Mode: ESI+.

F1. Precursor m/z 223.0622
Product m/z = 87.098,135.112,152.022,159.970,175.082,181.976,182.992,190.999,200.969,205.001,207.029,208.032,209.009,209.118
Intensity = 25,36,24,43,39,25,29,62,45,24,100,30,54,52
Likely siloxane background ion. This scan alone may not settle the call. (p = 0.93). Eluted at 201 s.

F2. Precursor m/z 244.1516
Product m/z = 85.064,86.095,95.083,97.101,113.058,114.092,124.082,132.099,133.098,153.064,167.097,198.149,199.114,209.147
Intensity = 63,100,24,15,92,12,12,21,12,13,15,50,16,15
Fragments with one fitting formula: 86.095 C5H12N+. Often a marker: 86.095 (leucine or isoleucine immonium); isomers are possible. No confident formula. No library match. Eluted at 202 s.

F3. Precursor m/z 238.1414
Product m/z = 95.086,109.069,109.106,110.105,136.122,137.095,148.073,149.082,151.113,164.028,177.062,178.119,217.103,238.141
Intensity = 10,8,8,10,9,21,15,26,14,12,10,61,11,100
Tentative composition C11H21NNaO3+. (p = 0.59). Eluted at 203 s.
Fragment ions: 95.086 C7H11+; 137.095 C9H13O+; 148.073 C7H11NNaO+ (loss of C4H10O2); 178.119 C9H17NNaO+ (loss of C2H4O2); 238.141 precursor

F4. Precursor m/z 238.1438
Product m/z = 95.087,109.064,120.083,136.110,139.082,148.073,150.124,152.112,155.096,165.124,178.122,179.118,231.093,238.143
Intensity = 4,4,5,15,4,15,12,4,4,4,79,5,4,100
Likely formula C13H19NO3 ([M+H]+, ion C13H20NO3+). This scan alone may not settle the call. (p = 0.79). Eluted at 204 s.
Fragment ions: 109.064 C7H9O+; 136.110 C9H14N+; 148.073 C9H10NO+ (loss of C4H10O2); 178.122 C11H16NO+ (loss of C2H4O2); 238.143 precursor

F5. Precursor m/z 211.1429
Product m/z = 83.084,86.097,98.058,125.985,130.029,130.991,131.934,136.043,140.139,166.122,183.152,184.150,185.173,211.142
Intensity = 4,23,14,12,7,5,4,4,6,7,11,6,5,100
Ion formula C11H19N2O2+; adduct and structure open. This scan alone may not settle the call. Eluted at 206 s.

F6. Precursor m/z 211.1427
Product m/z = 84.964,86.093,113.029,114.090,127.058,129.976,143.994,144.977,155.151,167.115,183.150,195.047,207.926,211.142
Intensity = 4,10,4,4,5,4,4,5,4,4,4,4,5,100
Tentative composition C11H19N2O2+. Eluted at 208 s.

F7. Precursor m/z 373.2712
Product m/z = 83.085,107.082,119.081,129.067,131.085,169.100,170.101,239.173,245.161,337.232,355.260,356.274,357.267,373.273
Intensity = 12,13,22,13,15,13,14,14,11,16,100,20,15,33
Ion formula C24H37O3+; adduct and structure open. This scan alone may not settle the call. (p = 0.95). Eluted at 208 s.
Fragment ions: 83.085 C6H11+; 131.085 C10H11+; 169.100 C13H13+; 355.260 C24H35O2+ (loss of H2O); 373.273 precursor

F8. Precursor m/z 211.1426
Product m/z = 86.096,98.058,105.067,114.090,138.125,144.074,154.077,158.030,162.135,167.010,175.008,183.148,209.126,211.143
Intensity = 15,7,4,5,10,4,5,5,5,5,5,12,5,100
Ion formula C11H19N2O2+; adduct and structure open. This scan alone may not settle the call. Eluted at 209 s.

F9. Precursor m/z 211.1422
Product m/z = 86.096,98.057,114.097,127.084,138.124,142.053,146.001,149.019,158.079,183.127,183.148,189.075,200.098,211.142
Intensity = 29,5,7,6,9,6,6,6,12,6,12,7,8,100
Ion formula C11H19N2O2+; adduct and structure open. This scan alone may not settle the call. Eluted at 209 s.

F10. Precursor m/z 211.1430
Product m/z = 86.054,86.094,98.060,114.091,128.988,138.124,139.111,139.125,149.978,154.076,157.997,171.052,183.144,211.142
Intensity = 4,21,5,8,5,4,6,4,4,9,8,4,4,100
Tentative composition C11H19N2O2+. Eluted at 210 s.

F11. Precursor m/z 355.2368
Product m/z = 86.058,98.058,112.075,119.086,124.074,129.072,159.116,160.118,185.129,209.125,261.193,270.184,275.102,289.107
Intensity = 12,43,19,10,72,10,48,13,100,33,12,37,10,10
Tentative composition C22H31N2O2+. (p = 0.52). Eluted at 213 s.
Fragment ions: 86.058 C4H8NO+; 98.058 C5H8NO+; 112.075 C6H10NO+; 124.074 C7H10NO+; 159.116 C12H15+; 261.193 C16H25N2O+ (loss of C6H6O); 270.184 C18H24NO+ (loss of C4H7NO)

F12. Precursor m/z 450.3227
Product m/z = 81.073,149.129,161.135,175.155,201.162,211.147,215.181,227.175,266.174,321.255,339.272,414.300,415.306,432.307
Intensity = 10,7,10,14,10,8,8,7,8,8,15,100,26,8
Likely formula C26H43NO5 ([M+H]+, ion C26H44NO5+). Class: Steroids and steroid derivatives. (p = 0.89). Eluted at 214 s.
Fragment ions: 201.162 C15H21+; 211.147 C16H19+; 266.174 C15H24NO3+; 321.255 C24H33+; 414.300 C26H40NO3+ (loss of 2 H2O); 432.307 C26H42NO4+ (loss of H2O)
Structure candidates for C26H43NO5 [M+H]+, most likely first: 30% glycodeoxycholic acid, CC(CCC(=O)NCC(=O)O)C1CCC2C3CCC4CC(O)CCC4(C)C3CC(O)C12C; 7% Glycohyodeoxycholic acid, CC(CCC(=O)NCC(=O)O)C1CCC2C3CC(O)C4CC(O)CCC4(C)C3CCC12C; 63% something else

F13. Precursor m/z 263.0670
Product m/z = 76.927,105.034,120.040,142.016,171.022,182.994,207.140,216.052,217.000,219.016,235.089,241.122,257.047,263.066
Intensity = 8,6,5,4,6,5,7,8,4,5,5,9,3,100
Ion formula C15H12NaO3+; adduct and structure open. Another ion of the same compound would help confirm this. Eluted at 215 s.

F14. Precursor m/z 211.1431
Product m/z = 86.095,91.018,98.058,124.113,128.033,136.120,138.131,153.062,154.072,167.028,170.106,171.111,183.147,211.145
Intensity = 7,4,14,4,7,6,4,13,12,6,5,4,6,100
Neutral losses: CO to 183.147. Fragments with one fitting formula: 86.095 C5H12N+. Often a marker: 86.095 (leucine or isoleucine immonium); isomers are possible. No confident formula. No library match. Eluted at 216 s.

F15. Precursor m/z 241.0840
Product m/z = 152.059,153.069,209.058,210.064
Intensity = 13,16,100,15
[M+H]+ of C15H12O3, probably Methyl 2-benzoylbenzoate, COC(=O)c1ccccc1C(=O)c1ccccc1. Class: Benzene and substituted derivatives. (p = 0.77). Eluted at 216 s.
Fragment ions: 153.069 C12H9+ (loss of C3H4O3); 209.058 C14H9O2+ (loss of CH4O)
Structure candidates for C15H12O3 [M+H]+, most likely first: 77% Methyl 2-benzoylbenzoate, COC(=O)c1ccccc1C(=O)c1ccccc1; 23% something else

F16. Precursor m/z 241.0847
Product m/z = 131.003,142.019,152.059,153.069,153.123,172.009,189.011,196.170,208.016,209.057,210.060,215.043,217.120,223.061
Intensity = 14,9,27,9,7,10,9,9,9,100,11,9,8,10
Likely formula C15H12O3 ([M+H]+, ion C15H13O3+). (p = 0.83). Eluted at 217 s.
Fragment ions: 153.069 C12H9+ (loss of C3H4O3); 209.057 C14H9O2+ (loss of CH4O)
Structure candidates for C15H12O3 [M+H]+, most likely first: 36% Methyl 2-benzoylbenzoate, COC(=O)c1ccccc1C(=O)c1ccccc1; 64% something else

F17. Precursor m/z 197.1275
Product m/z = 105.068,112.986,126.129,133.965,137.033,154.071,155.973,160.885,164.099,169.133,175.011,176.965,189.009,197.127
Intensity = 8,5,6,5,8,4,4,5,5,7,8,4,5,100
Tentative composition C10H17N2O2+. This scan alone may not settle the call. Eluted at 219 s.

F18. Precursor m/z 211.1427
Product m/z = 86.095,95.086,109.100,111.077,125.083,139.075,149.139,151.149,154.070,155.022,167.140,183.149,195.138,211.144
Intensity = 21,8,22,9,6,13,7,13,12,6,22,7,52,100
Tentative composition C11H19N2O2+. This scan alone may not settle the call. Eluted at 219 s.

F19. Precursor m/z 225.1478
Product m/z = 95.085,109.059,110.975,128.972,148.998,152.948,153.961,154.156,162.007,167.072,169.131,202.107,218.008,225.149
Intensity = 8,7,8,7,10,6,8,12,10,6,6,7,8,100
Tentative composition C13H21O3+. This scan alone may not settle the call. Eluted at 221 s.

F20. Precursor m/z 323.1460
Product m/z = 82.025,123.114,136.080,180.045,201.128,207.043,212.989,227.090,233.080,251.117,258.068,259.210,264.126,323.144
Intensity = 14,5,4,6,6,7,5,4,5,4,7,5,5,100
Tentative composition C15H24NaO6+. Another ion of the same compound would help confirm this. Eluted at 221 s.

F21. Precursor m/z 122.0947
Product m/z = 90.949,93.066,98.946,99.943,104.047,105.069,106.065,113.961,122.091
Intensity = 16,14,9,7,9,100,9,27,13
Neutral losses: NH3 to 105.069. Fragments with one fitting formula: 106.065 C7H8N+, 105.069 C8H9+. No confident formula. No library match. Eluted at 225 s.

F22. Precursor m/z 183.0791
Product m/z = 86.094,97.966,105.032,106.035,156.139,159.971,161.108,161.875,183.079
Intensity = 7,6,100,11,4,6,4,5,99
[M+H]+ of C13H10O, probably Benzophenone, O=C(c1ccccc1)c1ccccc1. Class: Benzene and substituted derivatives. This scan alone may not settle the call. (p = 0.83). Eluted at 227 s.
Fragment ions: 105.032 C7H5O+ benzoyl; 183.079 precursor
Structure candidates for C13H10O [M+H]+, most likely first: 83% Benzophenone, O=C(c1ccccc1)c1ccccc1; 17% something else

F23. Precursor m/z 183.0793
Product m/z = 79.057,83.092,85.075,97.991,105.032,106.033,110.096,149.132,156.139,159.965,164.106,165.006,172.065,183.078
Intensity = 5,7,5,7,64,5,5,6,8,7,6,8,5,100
[M+H]+ of C13H10O, probably Benzophenone, O=C(c1ccccc1)c1ccccc1. Class: Benzene and substituted derivatives. This scan alone may not settle the call. (p = 0.84). Eluted at 228 s.
Fragment ions: 105.032 C7H5O+ benzoyl; 183.078 precursor
Structure candidates for C13H10O [M+H]+, most likely first: 84% Benzophenone, O=C(c1ccccc1)c1ccccc1; 16% something else

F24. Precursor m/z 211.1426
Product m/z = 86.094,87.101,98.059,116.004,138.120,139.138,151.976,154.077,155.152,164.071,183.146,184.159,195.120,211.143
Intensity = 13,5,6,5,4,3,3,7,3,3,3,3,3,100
Ion formula C11H19N2O2+; adduct and structure open. This scan alone may not settle the call. Eluted at 230 s.

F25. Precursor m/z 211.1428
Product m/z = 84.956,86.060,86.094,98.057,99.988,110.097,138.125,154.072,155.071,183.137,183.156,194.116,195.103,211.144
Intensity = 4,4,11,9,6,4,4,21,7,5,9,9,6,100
Tentative composition C11H19N2O2+. This scan alone may not settle the call. Eluted at 230 s.

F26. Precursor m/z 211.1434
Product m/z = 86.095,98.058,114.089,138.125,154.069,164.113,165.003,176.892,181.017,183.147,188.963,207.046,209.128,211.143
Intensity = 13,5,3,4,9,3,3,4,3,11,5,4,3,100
[M+H]+ of C11H18N2O2; a weak lead is Cyclo(proline-leucine), CC(C)CC1NC(=O)C2CCCN2C1=O or something close to it. Eluted at 231 s.

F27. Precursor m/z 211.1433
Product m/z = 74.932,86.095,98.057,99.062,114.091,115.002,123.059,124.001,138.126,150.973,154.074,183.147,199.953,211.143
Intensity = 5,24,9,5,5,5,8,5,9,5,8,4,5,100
[M+H]+ of C11H18N2O2; a weak lead is Cyclo(proline-leucine), CC(C)CC1NC(=O)C2CCCN2C1=O or something close to it. Eluted at 232 s.

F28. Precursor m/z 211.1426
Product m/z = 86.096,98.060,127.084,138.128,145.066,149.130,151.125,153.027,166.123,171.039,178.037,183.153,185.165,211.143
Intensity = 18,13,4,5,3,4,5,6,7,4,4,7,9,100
Ion formula C11H19N2O2+; adduct and structure open. This scan alone may not settle the call. Eluted at 233 s.

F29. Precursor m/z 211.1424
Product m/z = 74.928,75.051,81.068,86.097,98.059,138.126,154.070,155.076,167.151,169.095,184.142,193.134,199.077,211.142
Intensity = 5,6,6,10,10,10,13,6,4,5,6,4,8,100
Ion formula C11H19N2O2+; adduct and structure open. This scan alone may not settle the call. Eluted at 234 s.

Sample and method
Study organism: Homo sapiens
Instrument: maXis
Sample metadata: method: C18 reverse phase, positive ESI, maXis Impact HD; strain: Propionibacterium acnes HL086PA1; material: culture supernatant; medium: reinforced clostridial medium; setting: anaerobic; extract: SPE, 100% methanol elution
Dataset: HMP cultures full set
